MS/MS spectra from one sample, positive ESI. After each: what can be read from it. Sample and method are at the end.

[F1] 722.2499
227.0909|100[C11H15O5+] 195.0648|84[C10H11O4+] 155.0336|61[C7H7O4+] 183.0648|30[C9H11O4+] 209.0806|21[C11H13O4+] 139.0388|15[C7H7O3+] 181.0851|14[C10H13O3+] 177.0542|13[C10H9O3+]
141.0546|9[C7H9O3+] 137.0230|6[C7H5O3+] 167.0701|6[C9H11O3+] 127.0389|5[C6H7O3+] 157.0493|4 149.0596|4 131.0339|4 71.0498|4
191.0701|3 383.1966|3 85.0287|3 341.1878|2
Result: Ion formula probably C30H44NO19+. This ion alone may not settle the call. (p = 0.63). Retention time: 4.1 min.

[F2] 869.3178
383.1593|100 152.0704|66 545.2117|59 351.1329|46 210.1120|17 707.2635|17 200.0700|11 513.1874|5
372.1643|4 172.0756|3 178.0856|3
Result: Precursor loses C12H20O10 to 545.2117. Fragments with one fitting formula: 152.0704 C8H10NO2+. No confident formula. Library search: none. Retention time: 4.3 min.

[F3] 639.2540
639.2530|100[C33H39N2O11+ (precursor)] 323.1747|48[C20H23N2O2+] 603.2326|27[C33H35N2O9+ (loss of 2 H2O)] 305.1641|22[C20H21N2O+] 621.2410|18 136.0754|16[C8H10NO+] 137.0230|12[C7H5O3+] 188.1066|8[C12H14NO+]
174.0910|6[C11H12NO+] 467.2162|6[C26H31N2O6+] 295.1795|5[C19H23N2O+] 321.1591|5[C20H21N2O2+] 108.0810|5[C7H10N+] 485.2262|3[C26H33N2O7+] 186.0914|2[C12H12NO+] 127.0391|2[C6H7O3+]
155.0343|2[C7H7O4+] 85.0290|2 441.1805|2 288.1386|2 459.1908|2 434.1424|1 465.2037|1 279.1487|1
134.0963|1 198.0912|1 309.0611|1 585.2236|1
Result: Ion formula probably C33H39N2O11+. (p = 0.55). Retention time: 4.3 min.

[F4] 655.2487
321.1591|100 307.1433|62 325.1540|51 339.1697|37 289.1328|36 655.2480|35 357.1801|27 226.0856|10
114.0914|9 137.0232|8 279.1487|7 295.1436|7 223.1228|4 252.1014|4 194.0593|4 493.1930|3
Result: Fragments with one fitting formula: 114.0914 C6H12NO+. Candidate ion formulas, none certain: C33H39N2O12+, score 0.23. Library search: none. Retention time: 4.4 min.

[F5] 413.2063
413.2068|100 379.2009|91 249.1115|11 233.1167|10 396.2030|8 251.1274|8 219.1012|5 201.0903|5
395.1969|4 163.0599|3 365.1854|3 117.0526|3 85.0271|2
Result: Ion formula probably C23H29N2O5+. Retention time: 4.5 min.

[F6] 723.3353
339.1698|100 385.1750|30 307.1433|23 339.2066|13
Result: Candidate ion formulas, none certain: C39H48N4NaO8+, score 0.14. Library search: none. Retention time: 4.5 min.

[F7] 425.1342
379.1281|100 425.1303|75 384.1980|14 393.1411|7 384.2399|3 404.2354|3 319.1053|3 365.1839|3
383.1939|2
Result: Precursor loses CH2O2 to 379.1281. Candidate ion formulas, none certain: C22H21N2O7+, score 0.49. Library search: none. Retention time: 4.8 min.

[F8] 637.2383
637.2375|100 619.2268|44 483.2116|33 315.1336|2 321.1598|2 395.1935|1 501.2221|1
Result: Precursor loses H2O to 619.2268. Candidate ion formulas, none certain: C33H37N2O11+, score 0.64. Top candidate: [M+H]+ of C33H36N2O11. Under C33H37N2O11+: peaks explained: 619.2268 C33H35N2O10+, 483.2116 C26H31N2O7+, 315.1336 C17H19N2O4+. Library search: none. Retention time: 4.9 min.

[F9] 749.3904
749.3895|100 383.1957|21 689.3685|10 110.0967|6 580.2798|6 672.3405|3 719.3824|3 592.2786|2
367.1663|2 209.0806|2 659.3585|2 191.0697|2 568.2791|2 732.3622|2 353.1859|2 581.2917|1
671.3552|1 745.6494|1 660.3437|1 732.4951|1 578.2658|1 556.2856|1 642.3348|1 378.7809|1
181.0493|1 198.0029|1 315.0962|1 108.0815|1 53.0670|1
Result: Precursor loses C2H4O2 to 689.3685. Fragments with one fitting formula: 110.0967 C7H12N+. Candidate ion formulas, none certain: C44H53N4O7+, score 0.24. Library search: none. Retention time: 4.9 min.

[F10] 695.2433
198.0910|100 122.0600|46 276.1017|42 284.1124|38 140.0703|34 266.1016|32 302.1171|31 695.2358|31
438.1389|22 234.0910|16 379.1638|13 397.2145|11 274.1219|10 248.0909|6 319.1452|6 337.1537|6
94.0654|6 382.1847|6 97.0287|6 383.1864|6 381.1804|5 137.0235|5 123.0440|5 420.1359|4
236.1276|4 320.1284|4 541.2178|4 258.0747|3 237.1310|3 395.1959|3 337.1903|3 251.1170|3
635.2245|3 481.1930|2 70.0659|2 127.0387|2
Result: Fragments with one fitting formula: 140.0703 C7H10NO2+, 122.0600 C7H8NO+, 97.0287 C5H5O2+, 94.0654 C6H8N+. Candidate ion formulas, none certain: C35H39N2O13+, score 0.32; C27H43N4O15S+, score 0.19. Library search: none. Retention time: 5.0 min.

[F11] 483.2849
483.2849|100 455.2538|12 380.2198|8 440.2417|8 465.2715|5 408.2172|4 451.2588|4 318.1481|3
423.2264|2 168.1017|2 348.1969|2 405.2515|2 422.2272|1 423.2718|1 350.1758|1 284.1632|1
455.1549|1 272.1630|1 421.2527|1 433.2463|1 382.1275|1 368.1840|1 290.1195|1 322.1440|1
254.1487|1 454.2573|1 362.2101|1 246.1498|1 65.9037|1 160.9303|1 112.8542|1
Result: Precursor loses C2H4 to 455.2538, CH4O to 451.2588. Fragments with one fitting formula: 168.1017 C9H14NO2+. No confident formula. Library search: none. Retention time: 5.1 min.

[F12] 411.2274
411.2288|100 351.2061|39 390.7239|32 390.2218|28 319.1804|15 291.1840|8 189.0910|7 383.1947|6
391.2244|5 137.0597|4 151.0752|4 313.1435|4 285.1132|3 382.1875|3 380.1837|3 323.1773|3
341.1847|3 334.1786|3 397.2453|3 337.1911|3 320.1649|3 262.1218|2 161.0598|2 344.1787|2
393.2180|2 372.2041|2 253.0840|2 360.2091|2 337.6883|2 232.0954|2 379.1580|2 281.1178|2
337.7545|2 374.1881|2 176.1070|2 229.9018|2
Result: Ion formula probably C24H31N2O4+. Retention time: 5.2 min.

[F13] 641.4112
293.2831|100[C20H37O+] 149.1319|34[C11H17+] 275.2724|30[C20H35+] 95.0858|30[C7H11+] 311.2937|29[C20H39O2+] 123.1172|25[C9H15+] 109.1016|25[C8H13+] 137.1328|24[C10H17+]
81.0707|22[C6H9+] 85.0291|18[C4H5O2+] 167.1432|18[C11H19O+] 83.0863|16[C6H11+] 125.1329|16[C9H17+] 69.0708|14 429.1451|14 107.0862|13[C8H11+]
97.1018|12[C7H13+] 145.0497|12[C6H9O4+] 163.1487|12[C12H19+] 249.2573|12[C18H33+] 151.1485|12[C11H19+] 193.1957|11[C14H25+] 111.1171|11[C8H15+] 135.1172|10[C10H15+]
259.0806|7[C11H15O7+] 219.2119|7 179.1791|7[C13H23+] 115.0397|7[C5H7O3+] 289.7855|7 247.2435|6 111.0811|6[C7H11O+] 515.2591|6
99.0808|6[C6H11O+] 150.8350|6 96.8759|6 85.0653|5[C5H9O+]
Result: Likely formula C31H60O13 ([M+H]+, ion C31H61O13+). (p = 0.77). Retention time: 5.2 min.

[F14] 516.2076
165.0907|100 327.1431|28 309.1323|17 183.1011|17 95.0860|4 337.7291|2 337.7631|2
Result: Fragments with one fitting formula: 165.0907 C10H13O2+. Candidate ion formulas, none certain: C23H34NO12+, score 0.46; C24H38NO7S2+, score 0.14. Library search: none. Retention time: 5.3 min.

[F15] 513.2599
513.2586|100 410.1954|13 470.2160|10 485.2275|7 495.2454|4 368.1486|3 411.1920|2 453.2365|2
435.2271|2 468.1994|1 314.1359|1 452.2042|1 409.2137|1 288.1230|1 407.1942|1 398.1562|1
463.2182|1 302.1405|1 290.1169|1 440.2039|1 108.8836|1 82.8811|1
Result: Ion formula probably C31H38NaO5+. This ion alone may not settle the call. Retention time: 5.7 min.

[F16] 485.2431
425.2216|100[C28H29N2O2+ (loss of C2H4O2)] 485.2414|40[C30H33N2O4+ (precursor)] 408.1954|40[C28H26NO2+ (loss of C2H7NO2)] 110.0966|25[C7H12N+] 316.1333|24[C21H18NO2+] 304.1326|21[C20H18NO2+] 468.2168|10[C30H30NO4+ (loss of NH3)] 328.1344|9
134.0963|7[C9H12N+] 196.0754|7[C13H10NO+] 278.1165|5[C18H16NO2+] 146.0962|5[C10H12N+] 318.1488|4[C21H20NO2+] 317.1404|4 132.0811|4 288.1380|4
315.1251|3 107.0493|3 108.0810|3 212.1060|2 370.1801|2 301.1400|2 426.2067|2 313.2734|2
290.1191|2
Result: Ion formula probably C30H33N2O4+. (p = 0.81). Retention time: 5.9 min.

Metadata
Sample origin: Hedera canariensis
Instrument: Orbitrap Fusion
Run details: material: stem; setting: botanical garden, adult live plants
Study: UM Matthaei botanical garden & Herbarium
